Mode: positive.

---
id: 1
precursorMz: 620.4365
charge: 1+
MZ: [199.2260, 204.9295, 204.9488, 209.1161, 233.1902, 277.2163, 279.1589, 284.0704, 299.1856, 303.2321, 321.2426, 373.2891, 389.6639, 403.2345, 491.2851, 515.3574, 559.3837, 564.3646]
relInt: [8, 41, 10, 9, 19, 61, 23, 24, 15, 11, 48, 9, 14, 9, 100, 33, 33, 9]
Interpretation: Formula candidates: C32H62NO10+ 0.65. If right, neutral C32H58O10, [M+NH4]+. Under C32H62NO10+: assigned ions: 559.3837 C30H55O9+, 515.3574 C28H51O8+, 491.2851 C24H43O10+, 321.2426 C20H33O3+, 303.2321 C20H31O2+, 299.1856 C16H27O5+, 279.1589 C16H23O4+, 277.2163 C18H29O2+, 233.1902 C16H25O+. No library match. Retention time: 8.6 min.

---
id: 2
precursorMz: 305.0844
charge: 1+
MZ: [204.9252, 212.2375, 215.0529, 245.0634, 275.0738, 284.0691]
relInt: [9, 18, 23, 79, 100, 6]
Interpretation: Mass differences fit CH2O to 275.0738, C2H4O2 to 245.0634. Formula candidates: C16H17O4S+ 0.43. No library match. Retention time: 8.7 min.

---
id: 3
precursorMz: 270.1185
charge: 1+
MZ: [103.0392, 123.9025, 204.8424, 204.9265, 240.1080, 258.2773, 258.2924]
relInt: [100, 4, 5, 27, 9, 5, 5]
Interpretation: Fragments with one fitting formula: 103.0392 C4H7O3+. Formula candidates: C9H20NO8+ 0.10. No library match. Retention time: 8.6 min.

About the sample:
Organism or sample type: Chlorella sorokiniana
Mass spectrometer: LTQ Orbitrap
Study design: Chlorella sorokiniana cultures were extracted with different organic solvents to compare the metabolites recovered. The design compares extraction solvents with two replicate extractions each.
Preparation in this study: Microalgal cultures extracted with ethyl acetate, methanol, butanol, butanol:dichloromethane (1:1) or acetonitrile; analysed by LC-MS on an LTQ Orbitrap.
Sample: material: culture; extract: acetonitrile
Dataset: Thesis - Chapter 3: Extraction Solvent
